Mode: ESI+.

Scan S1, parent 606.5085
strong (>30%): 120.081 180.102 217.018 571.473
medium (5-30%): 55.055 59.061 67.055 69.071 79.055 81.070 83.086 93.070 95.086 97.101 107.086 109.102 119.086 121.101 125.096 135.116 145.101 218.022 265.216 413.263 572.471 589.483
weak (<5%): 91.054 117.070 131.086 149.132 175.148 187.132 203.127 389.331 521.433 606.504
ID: Ion formula probably C37H68NO5+. Retention time: 608 s.
Peaks: 55.055 = C4H7+ | 67.055 = C5H7+ | 69.071 = C5H9+ | 79.055 = C6H7+ | 81.070 = C6H9+ | 83.086 = C6H11+ | 93.070 = C7H9+ | 95.086 = C7H11+ | 97.101 = C7H13+ | 107.086 = C8H11+ | 109.102 = C8H13+ | 117.070 = C9H9+ | 119.086 = C9H11+ | 121.101 = C9H13+ | 125.096 = C8H13O+ | 131.086 = C10H11+ | 135.116 = C10H15+ | 145.101 = C11H13+ | 149.132 = C11H17+ | 175.148 = C13H19+ | 180.102 = C10H14NO2+ | 187.132 = C10H19O3+ | 265.216 = C17H29O2+ | 571.473 = C37H63O4+ (loss of H2O + NH3) | 572.471 = C36H62NO4+ (loss of CH6O) | 589.483 = C37H65O5+ (loss of NH3)

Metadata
Source: Homo sapiens
MS platform: Q-Exactive MS
Study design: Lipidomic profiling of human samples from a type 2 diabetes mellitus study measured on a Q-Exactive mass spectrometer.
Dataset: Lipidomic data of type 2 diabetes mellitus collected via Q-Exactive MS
